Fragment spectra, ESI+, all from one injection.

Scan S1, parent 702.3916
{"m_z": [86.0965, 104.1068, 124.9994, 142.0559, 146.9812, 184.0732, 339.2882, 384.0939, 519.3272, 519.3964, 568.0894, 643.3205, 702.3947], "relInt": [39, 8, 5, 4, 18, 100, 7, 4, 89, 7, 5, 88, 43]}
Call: Small ions: 104.1068 C5H14NO+, 86.0965 C5H12N+. Eluted at 296 s.

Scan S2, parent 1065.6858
{"m_z": [86.0965, 104.1071, 125.0346, 146.9816, 184.0735, 281.2119, 302.8260, 339.2891, 485.2645, 544.3373, 883.3376, 1000.7606], "relInt": [29, 7, 4, 73, 13, 4, 4, 29, 61, 100, 4, 5], "label": ["C5H12N+", "C5H14NO+", "C5H5N2O2+", "C2H5NaO4P+", "", "", "", "", "", "", "", ""]}
Call: Ion formula C52H104N2NaO14P2+; adduct and structure open. Estimated probability 0.96. Eluted at 296 s.

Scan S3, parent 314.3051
{"m_z": [85.1014, 86.0965, 146.1175, 279.2315, 314.3052], "relInt": [2, 97, 18, 2, 100], "label": ["", "C5H12N+", "C7H16NO2+", "", "C19H40NO2+ (precursor)"]}
Call: Tentative composition C19H40NO2+. Estimated probability 0.78. Eluted at 298 s.
Candidates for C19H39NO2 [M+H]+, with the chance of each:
  dodecyl 3-(diethylamino)propanoate, CCCCCCCCCCCCOC(=O)CCN(CC)CC, p=0.25
  something else, p=0.75

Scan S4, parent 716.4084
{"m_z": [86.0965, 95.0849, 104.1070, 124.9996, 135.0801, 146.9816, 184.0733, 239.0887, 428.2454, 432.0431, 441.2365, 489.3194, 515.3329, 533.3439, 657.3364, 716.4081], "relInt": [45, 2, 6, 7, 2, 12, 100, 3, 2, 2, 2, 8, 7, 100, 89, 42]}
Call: Neutral losses: C3H9N to 657.3364. Small ions: 104.1070 C5H14NO+, 86.0965 C5H12N+. Eluted at 299 s.

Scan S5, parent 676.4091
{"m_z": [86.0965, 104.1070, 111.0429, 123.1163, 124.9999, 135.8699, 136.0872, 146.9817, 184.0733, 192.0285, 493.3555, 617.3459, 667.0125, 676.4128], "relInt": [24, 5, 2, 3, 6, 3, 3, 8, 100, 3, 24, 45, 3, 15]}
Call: Small ions: 104.1070 C5H14NO+, 86.0965 C5H12N+. Eluted at 300 s.

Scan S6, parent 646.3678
{"m_z": [86.0964, 95.0850, 96.9747, 99.0443, 104.1068, 124.9999, 146.9820, 184.0732, 185.0764, 207.2611, 221.1886, 222.9408, 313.2719, 463.3002, 469.3087, 470.3189, 587.2932, 646.3679], "relInt": [29, 3, 3, 4, 4, 6, 6, 100, 4, 3, 4, 3, 5, 52, 5, 7, 36, 17], "label": ["C5H12N+", "", "", "C5H7O2+", "C5H14NO+", "", "C2H5NaO4P+", "", "", "", "", "", "", "", "C26H46O5P+", "", "C27H49NaO10P+ loss of C3H9N", "C30H58NNaO10P+ (precursor)"]}
Call: Tentative composition C30H58NNaO10P+. Estimated probability 0.65. Eluted at 302 s.

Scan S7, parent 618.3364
{"m_z": [83.0854, 86.0965, 95.0851, 101.0231, 104.1069, 104.1127, 109.1012, 124.9997, 138.1107, 146.9817, 184.0732, 209.1188, 303.0232, 313.2743, 413.2888, 435.2700, 441.2374, 459.2463, 469.3098, 518.3201, 559.2626, 618.3364], "relInt": [1, 49, 1, 2, 8, 1, 1, 4, 1, 54, 52, 1, 5, 5, 3, 95, 14, 4, 1, 2, 100, 64], "label": ["", "C5H12N+", "", "", "C5H14NO+", "", "", "", "", "C2H5NaO4P+", "", "", "", "C19H37O3+", "", "C23H40NaO6+", "C21H39NaO6P+", "", "", "", "C25H45NaO10P+ loss of C3H9N", "C28H54NNaO10P+ (precursor)"]}
Call: Tentatively the lipid PC 20:1;O2 (C28H54NO10P, [M+Na]+). Estimated probability 0.55. Eluted at 302 s.

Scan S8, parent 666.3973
{"m_z": [86.0964, 104.1069, 124.9998, 184.0732, 483.3091, 607.3005, 666.3970], "relInt": [12, 2, 5, 100, 2, 2, 11], "label": ["C5H12N+", "", "C2H6O4P+", "", "", "", "C32H61NO11P+ (precursor)"]}
Call: Likely the lipid PC 24:2;O3 (C32H60NO11P, [M+H]+). Estimated probability 0.79. Eluted at 304 s.

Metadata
Organism or sample type: Tunicata
MS platform: 6545 Q-TOF LC/MS
Preparation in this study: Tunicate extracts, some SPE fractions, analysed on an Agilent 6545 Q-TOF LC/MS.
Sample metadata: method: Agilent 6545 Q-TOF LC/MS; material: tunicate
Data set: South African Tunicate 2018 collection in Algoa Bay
